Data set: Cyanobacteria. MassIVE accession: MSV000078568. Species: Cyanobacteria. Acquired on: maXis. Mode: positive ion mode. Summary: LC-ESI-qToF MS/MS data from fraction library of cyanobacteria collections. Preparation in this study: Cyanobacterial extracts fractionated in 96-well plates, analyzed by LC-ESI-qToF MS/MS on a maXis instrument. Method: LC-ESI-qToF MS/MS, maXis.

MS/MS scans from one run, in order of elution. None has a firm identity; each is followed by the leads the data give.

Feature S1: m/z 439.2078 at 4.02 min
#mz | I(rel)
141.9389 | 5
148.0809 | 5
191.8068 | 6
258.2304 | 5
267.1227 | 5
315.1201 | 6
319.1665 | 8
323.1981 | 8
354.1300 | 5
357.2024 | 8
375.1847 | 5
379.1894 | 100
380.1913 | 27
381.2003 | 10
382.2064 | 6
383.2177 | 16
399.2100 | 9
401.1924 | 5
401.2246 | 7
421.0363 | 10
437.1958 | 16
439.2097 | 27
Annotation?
Ion formula probably C24H32NaO6+.
Annotated peaks: 439.2097 precursor | 381.2003 C22H30NaO4+

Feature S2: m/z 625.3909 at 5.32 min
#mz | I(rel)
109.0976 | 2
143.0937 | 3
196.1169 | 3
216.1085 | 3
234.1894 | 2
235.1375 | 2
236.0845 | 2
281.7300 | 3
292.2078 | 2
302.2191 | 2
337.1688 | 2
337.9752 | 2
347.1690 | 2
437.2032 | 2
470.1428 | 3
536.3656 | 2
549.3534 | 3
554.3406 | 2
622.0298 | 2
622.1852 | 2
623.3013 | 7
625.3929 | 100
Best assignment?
Composition C32H58NaO10+; not identified further. This ion alone may not settle the call.

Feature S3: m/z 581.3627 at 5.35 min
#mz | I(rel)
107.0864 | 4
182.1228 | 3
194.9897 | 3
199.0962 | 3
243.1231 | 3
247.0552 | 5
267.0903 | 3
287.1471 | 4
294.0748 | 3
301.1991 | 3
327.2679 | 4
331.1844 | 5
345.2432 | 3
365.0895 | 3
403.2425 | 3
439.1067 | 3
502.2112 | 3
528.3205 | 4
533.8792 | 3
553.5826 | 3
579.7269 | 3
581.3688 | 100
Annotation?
Ion formula probably C30H54NaO9+. This ion alone may not settle the call.

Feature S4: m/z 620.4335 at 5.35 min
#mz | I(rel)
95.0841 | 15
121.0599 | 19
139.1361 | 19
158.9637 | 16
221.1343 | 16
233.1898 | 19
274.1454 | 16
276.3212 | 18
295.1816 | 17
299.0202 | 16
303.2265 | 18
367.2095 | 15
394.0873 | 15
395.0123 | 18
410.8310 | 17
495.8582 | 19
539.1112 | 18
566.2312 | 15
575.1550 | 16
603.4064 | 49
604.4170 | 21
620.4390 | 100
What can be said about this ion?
Composition C32H62NO10+; not identified further. A better scan would help confirm this.

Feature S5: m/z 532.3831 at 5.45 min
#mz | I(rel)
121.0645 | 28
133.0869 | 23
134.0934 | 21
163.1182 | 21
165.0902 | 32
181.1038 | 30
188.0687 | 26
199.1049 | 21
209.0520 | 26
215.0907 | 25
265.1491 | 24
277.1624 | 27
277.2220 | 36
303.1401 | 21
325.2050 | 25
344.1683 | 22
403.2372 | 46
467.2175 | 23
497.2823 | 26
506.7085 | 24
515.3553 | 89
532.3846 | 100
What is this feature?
Composition C28H54NO8+; not identified further. A better scan would help confirm this.

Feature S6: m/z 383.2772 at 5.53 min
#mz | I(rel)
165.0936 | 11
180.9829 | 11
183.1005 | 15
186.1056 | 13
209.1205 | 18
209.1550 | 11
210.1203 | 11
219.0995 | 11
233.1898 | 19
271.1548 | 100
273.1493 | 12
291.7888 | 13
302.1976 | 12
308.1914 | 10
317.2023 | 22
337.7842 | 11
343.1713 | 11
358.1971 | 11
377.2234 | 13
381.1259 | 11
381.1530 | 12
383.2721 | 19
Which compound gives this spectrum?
Ion formula probably C22H39O5+. A better scan would help confirm this. Some main peaks are unassigned, so the spectrum may be mixed.

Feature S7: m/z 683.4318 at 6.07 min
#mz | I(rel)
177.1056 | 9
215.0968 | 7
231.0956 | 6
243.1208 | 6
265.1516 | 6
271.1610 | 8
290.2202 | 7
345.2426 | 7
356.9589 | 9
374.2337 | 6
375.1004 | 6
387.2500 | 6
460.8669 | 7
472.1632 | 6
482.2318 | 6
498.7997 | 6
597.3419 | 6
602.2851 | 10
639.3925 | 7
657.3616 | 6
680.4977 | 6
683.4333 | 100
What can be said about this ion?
Ion formula probably C35H64NaO11+. This ion alone may not settle the call.

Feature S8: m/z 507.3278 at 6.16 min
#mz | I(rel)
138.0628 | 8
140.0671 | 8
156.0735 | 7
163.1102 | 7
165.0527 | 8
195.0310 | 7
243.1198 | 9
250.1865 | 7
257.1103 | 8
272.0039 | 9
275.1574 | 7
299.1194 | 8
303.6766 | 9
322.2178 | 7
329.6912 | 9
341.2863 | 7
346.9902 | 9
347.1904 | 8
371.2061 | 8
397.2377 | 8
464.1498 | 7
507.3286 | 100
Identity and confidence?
Ion formula probably C29H47O7+. A better scan would help confirm this.

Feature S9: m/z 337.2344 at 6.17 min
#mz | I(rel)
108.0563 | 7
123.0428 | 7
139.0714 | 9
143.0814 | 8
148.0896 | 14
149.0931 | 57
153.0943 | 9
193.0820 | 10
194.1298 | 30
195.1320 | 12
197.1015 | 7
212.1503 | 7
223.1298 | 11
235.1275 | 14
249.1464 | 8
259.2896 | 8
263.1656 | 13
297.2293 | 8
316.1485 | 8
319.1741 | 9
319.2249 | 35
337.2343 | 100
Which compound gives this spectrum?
Ion formula probably C20H33O4+. A better scan would help confirm this.

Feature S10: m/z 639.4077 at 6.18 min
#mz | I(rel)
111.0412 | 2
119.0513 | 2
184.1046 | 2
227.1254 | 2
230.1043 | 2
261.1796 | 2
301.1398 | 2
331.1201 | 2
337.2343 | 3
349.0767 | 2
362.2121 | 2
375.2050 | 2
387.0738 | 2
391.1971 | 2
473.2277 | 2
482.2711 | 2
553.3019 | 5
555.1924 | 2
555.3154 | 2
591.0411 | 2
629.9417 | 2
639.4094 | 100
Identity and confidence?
Ion formula probably C33H60NaO10+. This ion alone may not settle the call.

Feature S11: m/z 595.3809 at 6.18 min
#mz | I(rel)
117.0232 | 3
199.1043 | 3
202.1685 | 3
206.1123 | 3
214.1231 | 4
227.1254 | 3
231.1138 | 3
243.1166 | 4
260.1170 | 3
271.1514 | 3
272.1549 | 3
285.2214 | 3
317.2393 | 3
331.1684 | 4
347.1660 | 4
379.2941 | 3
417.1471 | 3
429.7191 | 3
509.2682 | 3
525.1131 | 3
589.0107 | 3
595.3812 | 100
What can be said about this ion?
Ion formula probably C31H56NaO9+. This ion alone may not settle the call.

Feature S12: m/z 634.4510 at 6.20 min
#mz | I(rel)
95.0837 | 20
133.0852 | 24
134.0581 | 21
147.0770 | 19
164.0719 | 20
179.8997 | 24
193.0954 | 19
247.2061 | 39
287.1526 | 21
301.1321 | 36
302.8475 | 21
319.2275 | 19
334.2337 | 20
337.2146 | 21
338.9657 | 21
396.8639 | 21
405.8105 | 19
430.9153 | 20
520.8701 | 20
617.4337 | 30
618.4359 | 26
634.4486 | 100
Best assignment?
Ion formula probably C33H64NO10+. A better scan would help confirm this.
Annotated peaks: 634.4486 precursor | 337.2146 C23H29O2+ | 319.2275 C20H31O3+ | 247.2061 C17H27O+ | 164.0719 C9H10NO2+ | 133.0852 C6H13O3+ | 95.0837 C7H11+

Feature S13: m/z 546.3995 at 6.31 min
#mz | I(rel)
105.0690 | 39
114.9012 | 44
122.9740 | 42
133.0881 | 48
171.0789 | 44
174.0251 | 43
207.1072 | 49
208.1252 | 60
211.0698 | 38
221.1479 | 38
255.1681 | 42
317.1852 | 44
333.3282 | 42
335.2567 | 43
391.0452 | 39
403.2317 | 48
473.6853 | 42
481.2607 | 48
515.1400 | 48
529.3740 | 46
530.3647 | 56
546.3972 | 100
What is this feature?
Ion formula probably C29H56NO8+. A better scan would help confirm this.

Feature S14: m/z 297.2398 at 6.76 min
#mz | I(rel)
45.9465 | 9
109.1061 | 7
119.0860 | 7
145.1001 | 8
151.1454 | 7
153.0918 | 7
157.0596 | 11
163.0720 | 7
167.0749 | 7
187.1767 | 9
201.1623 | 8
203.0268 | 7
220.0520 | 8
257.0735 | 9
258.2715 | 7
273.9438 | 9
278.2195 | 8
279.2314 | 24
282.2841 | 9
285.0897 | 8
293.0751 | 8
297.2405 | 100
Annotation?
Ion formula probably C18H33O3+. A better scan would help confirm this.

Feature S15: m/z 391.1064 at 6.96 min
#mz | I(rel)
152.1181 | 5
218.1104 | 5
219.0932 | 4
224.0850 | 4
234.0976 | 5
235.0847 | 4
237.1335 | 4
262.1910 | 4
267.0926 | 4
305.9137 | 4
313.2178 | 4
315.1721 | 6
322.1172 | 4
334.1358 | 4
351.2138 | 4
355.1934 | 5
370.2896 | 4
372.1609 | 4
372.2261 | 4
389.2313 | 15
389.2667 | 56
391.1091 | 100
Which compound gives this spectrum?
Ion formula probably C21H21NaO4P+. This ion alone may not settle the call.

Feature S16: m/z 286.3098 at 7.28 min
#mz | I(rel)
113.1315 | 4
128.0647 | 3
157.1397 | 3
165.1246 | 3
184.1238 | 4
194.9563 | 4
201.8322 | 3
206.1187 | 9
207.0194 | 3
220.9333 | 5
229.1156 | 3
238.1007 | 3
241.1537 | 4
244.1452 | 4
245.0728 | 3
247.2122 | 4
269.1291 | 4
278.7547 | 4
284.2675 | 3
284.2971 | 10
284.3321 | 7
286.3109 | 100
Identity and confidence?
Ion formula probably C18H40NO+.

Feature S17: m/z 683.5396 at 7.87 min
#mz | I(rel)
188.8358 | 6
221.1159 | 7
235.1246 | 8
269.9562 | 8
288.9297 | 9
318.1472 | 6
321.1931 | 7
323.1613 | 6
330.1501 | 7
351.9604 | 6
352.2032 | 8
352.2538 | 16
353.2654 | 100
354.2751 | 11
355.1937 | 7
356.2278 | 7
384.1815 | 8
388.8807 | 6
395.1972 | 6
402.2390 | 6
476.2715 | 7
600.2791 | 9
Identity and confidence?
Ion formula probably C38H76NaO8+. A better scan would help confirm this.
Annotated peaks: 321.1931 C15H29O7+

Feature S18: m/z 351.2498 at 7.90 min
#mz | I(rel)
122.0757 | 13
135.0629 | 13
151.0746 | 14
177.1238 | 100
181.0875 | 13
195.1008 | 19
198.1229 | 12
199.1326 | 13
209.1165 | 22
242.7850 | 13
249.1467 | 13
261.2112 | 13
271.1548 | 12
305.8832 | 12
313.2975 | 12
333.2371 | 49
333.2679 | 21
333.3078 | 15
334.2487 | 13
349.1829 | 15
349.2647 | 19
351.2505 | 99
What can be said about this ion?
Ion formula probably C21H35O4+. A better scan would help confirm this.

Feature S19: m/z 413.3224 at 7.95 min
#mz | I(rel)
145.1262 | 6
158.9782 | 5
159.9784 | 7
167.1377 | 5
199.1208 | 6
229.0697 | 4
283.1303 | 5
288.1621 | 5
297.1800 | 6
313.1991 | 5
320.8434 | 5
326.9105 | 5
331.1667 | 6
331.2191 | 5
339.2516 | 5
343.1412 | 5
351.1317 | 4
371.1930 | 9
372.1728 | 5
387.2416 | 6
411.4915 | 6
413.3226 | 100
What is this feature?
Ion formula probably C22H46NaO5+. This ion alone may not settle the call.

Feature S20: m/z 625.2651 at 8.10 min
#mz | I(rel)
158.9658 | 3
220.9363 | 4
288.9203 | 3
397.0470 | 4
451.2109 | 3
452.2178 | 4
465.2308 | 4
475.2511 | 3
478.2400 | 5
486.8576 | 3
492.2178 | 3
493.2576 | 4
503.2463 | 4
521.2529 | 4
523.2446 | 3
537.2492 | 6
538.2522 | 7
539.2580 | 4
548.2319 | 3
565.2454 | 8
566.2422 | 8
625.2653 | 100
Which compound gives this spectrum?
Likely formula C35H36N4O7 ([M+H]+, ion C35H37N4O7+). A better scan would help confirm this.
Annotated peaks: 625.2653 precursor | 565.2454 C33H33N4O5+ | 539.2580 C33H35N2O5+ | 537.2492 C32H33N4O4+ | 478.2400 C32H32NO3+

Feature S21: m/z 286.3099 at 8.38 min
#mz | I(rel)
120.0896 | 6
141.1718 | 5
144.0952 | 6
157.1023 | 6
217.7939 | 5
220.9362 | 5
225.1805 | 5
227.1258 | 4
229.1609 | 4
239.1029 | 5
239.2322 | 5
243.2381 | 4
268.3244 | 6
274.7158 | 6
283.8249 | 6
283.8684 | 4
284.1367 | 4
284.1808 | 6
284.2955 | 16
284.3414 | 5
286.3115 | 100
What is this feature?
Ion formula probably C18H40NO+. A better scan would help confirm this.

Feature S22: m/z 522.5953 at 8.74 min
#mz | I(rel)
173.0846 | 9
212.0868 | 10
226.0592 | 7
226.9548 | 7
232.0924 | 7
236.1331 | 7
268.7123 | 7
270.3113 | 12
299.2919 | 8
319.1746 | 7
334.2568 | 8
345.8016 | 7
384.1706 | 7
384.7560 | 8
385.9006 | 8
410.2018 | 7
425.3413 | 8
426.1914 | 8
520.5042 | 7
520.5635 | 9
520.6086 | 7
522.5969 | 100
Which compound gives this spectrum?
Ion formula probably C36H76N+. A better scan would help confirm this.
